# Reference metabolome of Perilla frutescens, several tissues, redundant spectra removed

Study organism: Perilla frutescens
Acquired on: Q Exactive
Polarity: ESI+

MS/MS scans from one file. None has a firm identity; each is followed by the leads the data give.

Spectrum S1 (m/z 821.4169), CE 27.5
335.2581 (55, C21H35O3+), 261.2217 (17, C18H29O+), 163.0602 (20, C6H11O5+), 145.0497 (29, C6H9O4+), 127.0392 (37, C6H7O3+), 121.1014 (13, C9H13+), 109.0288 (14, C6H5O2+), 107.0860 (15, C8H11+), 97.0290 (77, C5H5O2+), 95.0862 (22, C7H11+), 93.0705 (23, C7H9+), 91.0548 (14, C7H7+), 91.0396 (52, C3H7O3+), 85.0291 (100, C4H5O2+), 81.0706 (29, C6H9+), 81.0342 (25, C5H5O+), 79.0549 (24, C6H7+), 73.0292 (23, C3H5O2+), 69.0343 (26, C4H5O+), 67.0551 (33, C5H7+), 61.0293 (67, C2H5O2+), 57.0344 (18, C3H5O+)
Best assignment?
Best ion formula, uncertain: C39H65O18+. (p = 0.56)

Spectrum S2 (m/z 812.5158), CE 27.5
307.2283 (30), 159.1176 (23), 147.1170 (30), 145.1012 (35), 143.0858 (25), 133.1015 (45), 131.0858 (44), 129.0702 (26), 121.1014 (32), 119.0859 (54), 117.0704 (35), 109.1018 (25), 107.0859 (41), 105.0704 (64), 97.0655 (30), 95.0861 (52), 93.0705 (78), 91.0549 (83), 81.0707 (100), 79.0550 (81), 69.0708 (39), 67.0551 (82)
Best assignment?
Low-mass fragments fit 159.1176 C12H15+, 147.1170 C11H15+, 145.1012 C11H13+, 143.0858 C11H11+, 133.1015 C10H13+, 131.0858 C10H11+, 129.0702 C10H9+, 121.1014 C9H13+, 119.0859 C9H11+, 117.0704 C9H9+, 109.1018 C8H13+, 107.0859 C8H11+, 105.0704 C8H9+, 95.0861 C7H11+, 93.0705 C7H9+, 91.0549 C7H7+. Commonly read as 91.0549 (benzyl or tropylium), though other structures fit. Formula: undetermined. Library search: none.

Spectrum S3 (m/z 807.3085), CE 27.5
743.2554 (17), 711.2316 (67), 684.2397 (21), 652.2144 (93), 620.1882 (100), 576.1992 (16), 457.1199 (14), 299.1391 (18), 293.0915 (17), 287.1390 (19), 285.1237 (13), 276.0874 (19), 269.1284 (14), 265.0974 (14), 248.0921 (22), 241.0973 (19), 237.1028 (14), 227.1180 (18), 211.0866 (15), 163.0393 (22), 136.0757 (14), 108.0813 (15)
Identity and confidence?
Low-mass fragments fit 136.0757 C8H10NO+, 108.0813 C7H10N+. Formula: undetermined. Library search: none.

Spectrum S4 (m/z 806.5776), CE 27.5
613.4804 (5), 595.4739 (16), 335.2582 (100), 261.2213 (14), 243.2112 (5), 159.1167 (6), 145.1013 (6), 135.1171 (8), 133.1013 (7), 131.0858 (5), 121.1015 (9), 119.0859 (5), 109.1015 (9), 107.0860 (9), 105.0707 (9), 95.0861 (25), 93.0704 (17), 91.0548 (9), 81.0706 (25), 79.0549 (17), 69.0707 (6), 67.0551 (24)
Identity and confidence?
Low-mass fragments fit 145.1013 C11H13+, 135.1171 C10H15+, 133.1013 C10H13+, 121.1015 C9H13+, 119.0859 C9H11+, 109.1015 C8H13+, 107.0860 C8H11+, 95.0861 C7H11+, 93.0704 C7H9+, 91.0548 C7H7+, 81.0706 C6H9+. Formula: undetermined. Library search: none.

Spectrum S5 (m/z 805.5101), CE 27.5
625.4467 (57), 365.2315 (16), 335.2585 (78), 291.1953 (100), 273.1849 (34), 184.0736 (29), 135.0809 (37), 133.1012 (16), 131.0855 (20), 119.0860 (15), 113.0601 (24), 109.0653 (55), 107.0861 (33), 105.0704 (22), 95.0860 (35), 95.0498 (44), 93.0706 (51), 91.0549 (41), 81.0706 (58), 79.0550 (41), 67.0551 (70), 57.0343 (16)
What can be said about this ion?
Precursor loses C6H12O6 to 625.4467. Low-mass fragments fit 135.0809 C9H11O+, 133.1012 C10H13+, 131.0855 C10H11+, 119.0860 C9H11+, 113.0601 C6H9O2+, 109.0653 C7H9O+, 107.0861 C8H11+, 105.0704 C8H9+, 95.0860 C7H11+, 95.0498 C6H7O+, 93.0706 C7H9+, 91.0549 C7H7+. Commonly read as 91.0549 (benzyl or tropylium), though other structures fit. Formula: undetermined. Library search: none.

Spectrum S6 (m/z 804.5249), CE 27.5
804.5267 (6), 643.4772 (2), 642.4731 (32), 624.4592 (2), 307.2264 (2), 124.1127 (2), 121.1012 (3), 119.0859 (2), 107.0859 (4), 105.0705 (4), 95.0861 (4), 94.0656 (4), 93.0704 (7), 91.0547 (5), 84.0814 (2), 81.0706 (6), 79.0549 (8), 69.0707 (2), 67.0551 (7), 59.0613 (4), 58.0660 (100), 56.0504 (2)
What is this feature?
Precursor loses C6H10O5 to 642.4731. Low-mass fragments fit 93.0704 C7H9+, 79.0549 C6H7+. Formula: undetermined. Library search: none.

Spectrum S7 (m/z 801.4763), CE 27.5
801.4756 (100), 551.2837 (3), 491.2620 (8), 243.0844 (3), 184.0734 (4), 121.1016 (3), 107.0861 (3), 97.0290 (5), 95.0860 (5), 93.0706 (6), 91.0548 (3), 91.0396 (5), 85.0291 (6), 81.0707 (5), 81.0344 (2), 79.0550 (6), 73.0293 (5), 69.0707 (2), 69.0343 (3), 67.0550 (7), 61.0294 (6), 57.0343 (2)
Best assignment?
Low-mass fragments fit 121.1016 C9H13+, 107.0861 C8H11+, 97.0290 C5H5O2+, 95.0860 C7H11+, 91.0548 C7H7+, 91.0396 C3H7O3+, 85.0291 C4H5O2+. Commonly read as 91.0548 (benzyl or tropylium), though other structures fit. Formula: undetermined. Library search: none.

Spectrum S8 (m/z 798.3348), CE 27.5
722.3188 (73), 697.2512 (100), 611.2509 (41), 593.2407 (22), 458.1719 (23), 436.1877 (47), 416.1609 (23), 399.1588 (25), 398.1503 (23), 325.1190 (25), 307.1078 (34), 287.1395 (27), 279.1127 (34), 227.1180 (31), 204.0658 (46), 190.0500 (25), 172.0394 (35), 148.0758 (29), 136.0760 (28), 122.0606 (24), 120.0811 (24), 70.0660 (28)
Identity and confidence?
Low-mass fragments fit 148.0758 C9H10NO+, 136.0760 C8H10NO+, 122.0606 C7H8NO+, 120.0811 C8H10N+. Commonly read as 136.0760 (tyrosine immonium), 120.0811 (phenylalanine immonium), though other structures fit. Formula: undetermined. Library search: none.

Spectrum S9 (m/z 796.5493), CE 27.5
778.5390 (4), 185.0771 (2), 184.0737 (100, C5H15NO4P+), 125.0002 (22, C2H6O4P+), 104.1076 (2), 98.9847 (4), 86.0972 (31, C5H12N+), 71.0738 (4), 67.0551 (1), 60.0817 (6, C3H10N+)
Annotation?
Likely formula C44H78NO9P ([M+H]+, ion C44H79NO9P+). (p = 0.81)

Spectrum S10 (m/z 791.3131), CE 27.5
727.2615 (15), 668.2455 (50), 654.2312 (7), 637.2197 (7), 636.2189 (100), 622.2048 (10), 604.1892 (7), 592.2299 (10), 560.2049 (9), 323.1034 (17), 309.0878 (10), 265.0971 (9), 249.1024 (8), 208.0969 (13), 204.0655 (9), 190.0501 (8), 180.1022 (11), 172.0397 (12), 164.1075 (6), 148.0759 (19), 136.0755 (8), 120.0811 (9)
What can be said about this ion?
Low-mass fragments fit 164.1075 C10H14NO+, 120.0811 C8H10N+. Formula: undetermined. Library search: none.

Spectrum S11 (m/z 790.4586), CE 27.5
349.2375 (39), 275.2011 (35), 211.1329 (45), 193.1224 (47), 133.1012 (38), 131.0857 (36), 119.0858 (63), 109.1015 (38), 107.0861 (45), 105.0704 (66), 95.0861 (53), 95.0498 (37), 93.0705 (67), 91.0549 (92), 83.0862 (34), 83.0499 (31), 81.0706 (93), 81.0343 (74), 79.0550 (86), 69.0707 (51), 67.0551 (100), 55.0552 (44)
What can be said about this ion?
Low-mass fragments fit 133.1012 C10H13+, 131.0857 C10H11+, 119.0858 C9H11+, 109.1015 C8H13+, 107.0861 C8H11+, 105.0704 C8H9+, 95.0861 C7H11+, 95.0498 C6H7O+, 93.0705 C7H9+, 91.0549 C7H7+, 83.0862 C6H11+. Commonly read as 91.0549 (benzyl or tropylium), though other structures fit. Formula: undetermined. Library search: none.

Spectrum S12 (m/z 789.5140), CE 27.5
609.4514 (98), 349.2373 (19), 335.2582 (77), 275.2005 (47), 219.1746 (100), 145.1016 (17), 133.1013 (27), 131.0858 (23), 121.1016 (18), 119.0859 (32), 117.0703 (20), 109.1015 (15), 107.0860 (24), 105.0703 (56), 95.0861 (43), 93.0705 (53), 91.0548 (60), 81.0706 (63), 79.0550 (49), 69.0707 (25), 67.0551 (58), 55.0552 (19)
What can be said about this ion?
Precursor loses C6H12O6 to 609.4514. Low-mass fragments fit 145.1016 C11H13+, 133.1013 C10H13+, 131.0858 C10H11+, 121.1016 C9H13+, 119.0859 C9H11+, 117.0703 C9H9+, 109.1015 C8H13+, 107.0860 C8H11+, 105.0703 C8H9+, 95.0861 C7H11+, 93.0705 C7H9+, 91.0548 C7H7+. Commonly read as 91.0548 (benzyl or tropylium), though other structures fit. Formula: undetermined. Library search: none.

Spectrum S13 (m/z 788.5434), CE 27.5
788.5423 (3, precursor), 184.0735 (100, C5H15NO4P+), 125.0001 (22, C2H6O4P+), 104.1075 (3), 98.9848 (4), 86.0971 (33, C5H12N+), 71.0738 (4), 60.0817 (7, C3H10N+), 56.0504 (1)
Annotation?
Likely the lipid PS 36:2 (C42H78NO10P, [M+H]+). (p = 0.83)

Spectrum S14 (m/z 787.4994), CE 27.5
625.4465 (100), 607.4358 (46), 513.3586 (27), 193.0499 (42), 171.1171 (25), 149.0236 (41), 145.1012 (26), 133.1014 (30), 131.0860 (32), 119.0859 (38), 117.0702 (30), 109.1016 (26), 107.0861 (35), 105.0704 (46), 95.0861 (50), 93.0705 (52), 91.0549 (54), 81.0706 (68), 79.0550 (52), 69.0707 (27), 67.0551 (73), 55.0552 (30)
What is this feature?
Precursor loses C6H10O5 to 625.4465, C6H12O6 to 607.4358. Low-mass fragments fit 171.1171 C13H15+, 145.1012 C11H13+, 133.1014 C10H13+, 131.0860 C10H11+, 119.0859 C9H11+, 117.0702 C9H9+, 109.1016 C8H13+, 107.0861 C8H11+, 105.0704 C8H9+, 95.0861 C7H11+, 93.0705 C7H9+, 91.0549 C7H7+. Commonly read as 91.0549 (benzyl or tropylium), though other structures fit. Formula: undetermined. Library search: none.

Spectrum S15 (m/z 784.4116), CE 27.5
569.3113 (100), 465.3012 (32, C30H41O4+), 199.1481 (27, C15H19+), 197.1329 (34, C15H17+), 187.1485 (33, C14H19+), 185.1328 (30, C14H17+), 183.1172 (28, C14H15+), 173.1327 (46, C13H17+), 171.1171 (32, C13H15+), 159.1170 (46, C12H15+), 157.1013 (42, C12H13+), 147.1170 (36, C11H15+), 145.1013 (61, C11H13+), 143.0858 (27, C11H11+), 133.1013 (36, C10H13+), 131.0857 (40, C10H11+), 119.0859 (65, C9H11+), 107.0859 (34, C8H11+), 105.0703 (47, C8H9+), 95.0862 (34, C7H11+), 93.0705 (28, C7H9+), 81.0705 (28, C6H9+)
What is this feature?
Best ion formula, uncertain: C39H62NO15+. (p = 0.81)

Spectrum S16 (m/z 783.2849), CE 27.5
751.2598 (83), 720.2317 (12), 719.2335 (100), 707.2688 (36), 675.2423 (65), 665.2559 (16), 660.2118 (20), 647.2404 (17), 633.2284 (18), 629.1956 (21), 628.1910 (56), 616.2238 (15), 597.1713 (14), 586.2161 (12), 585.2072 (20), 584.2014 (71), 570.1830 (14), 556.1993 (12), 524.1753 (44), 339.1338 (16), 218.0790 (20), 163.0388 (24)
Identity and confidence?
Precursor loses CH4O to 751.2598. Formula: undetermined. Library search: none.

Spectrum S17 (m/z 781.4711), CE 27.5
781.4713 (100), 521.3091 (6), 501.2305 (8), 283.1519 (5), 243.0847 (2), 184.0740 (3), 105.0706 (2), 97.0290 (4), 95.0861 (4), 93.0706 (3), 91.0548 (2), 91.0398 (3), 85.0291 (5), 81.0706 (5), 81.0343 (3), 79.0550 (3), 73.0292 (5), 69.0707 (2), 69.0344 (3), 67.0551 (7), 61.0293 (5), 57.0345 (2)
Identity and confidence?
Low-mass fragments fit 105.0706 C8H9+, 97.0290 C5H5O2+, 95.0861 C7H11+, 91.0548 C7H7+, 85.0291 C4H5O2+. Commonly read as 91.0548 (benzyl or tropylium), though other structures fit. Formula: undetermined. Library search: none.

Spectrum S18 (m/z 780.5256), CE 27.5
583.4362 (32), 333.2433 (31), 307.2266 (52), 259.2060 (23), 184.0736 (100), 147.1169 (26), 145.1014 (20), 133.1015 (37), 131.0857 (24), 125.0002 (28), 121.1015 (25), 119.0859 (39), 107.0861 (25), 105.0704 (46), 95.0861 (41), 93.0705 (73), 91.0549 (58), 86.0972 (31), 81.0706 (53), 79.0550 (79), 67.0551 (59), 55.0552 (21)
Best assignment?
Low-mass fragments fit 147.1169 C11H15+, 145.1014 C11H13+, 133.1015 C10H13+, 131.0857 C10H11+, 121.1015 C9H13+, 119.0859 C9H11+, 107.0861 C8H11+, 105.0704 C8H9+, 95.0861 C7H11+, 93.0705 C7H9+, 91.0549 C7H7+. Commonly read as 91.0549 (benzyl or tropylium), though other structures fit. Formula: undetermined. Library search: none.

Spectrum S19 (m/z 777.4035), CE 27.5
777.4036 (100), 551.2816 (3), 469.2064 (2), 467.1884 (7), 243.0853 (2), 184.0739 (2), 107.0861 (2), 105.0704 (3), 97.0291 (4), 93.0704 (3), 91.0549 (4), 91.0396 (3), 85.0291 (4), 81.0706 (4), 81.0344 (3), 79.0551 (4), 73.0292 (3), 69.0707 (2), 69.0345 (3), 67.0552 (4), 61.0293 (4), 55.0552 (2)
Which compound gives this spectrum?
Low-mass fragments fit 107.0861 C8H11+, 105.0704 C8H9+, 97.0291 C5H5O2+, 93.0704 C7H9+, 91.0549 C7H7+, 91.0396 C3H7O3+, 85.0291 C4H5O2+. Commonly read as 91.0549 (benzyl or tropylium), though other structures fit. Formula: undetermined. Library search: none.

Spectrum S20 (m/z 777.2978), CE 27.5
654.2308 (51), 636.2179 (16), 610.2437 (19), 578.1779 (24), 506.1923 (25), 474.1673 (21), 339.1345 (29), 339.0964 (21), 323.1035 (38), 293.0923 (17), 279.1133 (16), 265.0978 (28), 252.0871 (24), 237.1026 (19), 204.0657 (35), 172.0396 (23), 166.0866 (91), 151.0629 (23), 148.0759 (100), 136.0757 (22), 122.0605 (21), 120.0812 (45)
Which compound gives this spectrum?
Low-mass fragments fit 136.0757 C8H10NO+, 122.0605 C7H8NO+, 120.0812 C8H10N+. Commonly read as 136.0757 (tyrosine immonium), 120.0812 (phenylalanine immonium), though other structures fit. Formula: undetermined. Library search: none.

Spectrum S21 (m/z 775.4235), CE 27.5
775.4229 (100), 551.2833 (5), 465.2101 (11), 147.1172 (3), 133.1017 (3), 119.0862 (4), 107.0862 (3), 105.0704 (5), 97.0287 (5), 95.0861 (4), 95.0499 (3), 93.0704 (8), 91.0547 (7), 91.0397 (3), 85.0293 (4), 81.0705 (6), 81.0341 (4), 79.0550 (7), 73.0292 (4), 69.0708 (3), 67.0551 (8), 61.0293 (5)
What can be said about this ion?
Low-mass fragments fit 147.1172 C11H15+, 133.1017 C10H13+, 119.0862 C9H11+, 107.0862 C8H11+, 105.0704 C8H9+, 97.0287 C5H5O2+, 95.0861 C7H11+, 95.0499 C6H7O+, 93.0704 C7H9+, 91.0547 C7H7+, 91.0397 C3H7O3+, 81.0705 C6H9+, 81.0341 C5H5O+. Commonly read as 91.0547 (benzyl or tropylium), though other structures fit. Formula: undetermined. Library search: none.

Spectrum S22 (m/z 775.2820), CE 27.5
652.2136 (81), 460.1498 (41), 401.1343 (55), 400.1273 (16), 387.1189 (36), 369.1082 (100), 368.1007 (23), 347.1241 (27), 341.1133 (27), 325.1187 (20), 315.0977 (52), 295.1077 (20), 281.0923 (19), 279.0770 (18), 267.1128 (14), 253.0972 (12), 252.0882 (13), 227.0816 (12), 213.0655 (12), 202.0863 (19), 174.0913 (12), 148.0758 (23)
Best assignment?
Low-mass fragments fit 174.0913 C11H12NO+. Formula: undetermined. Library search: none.
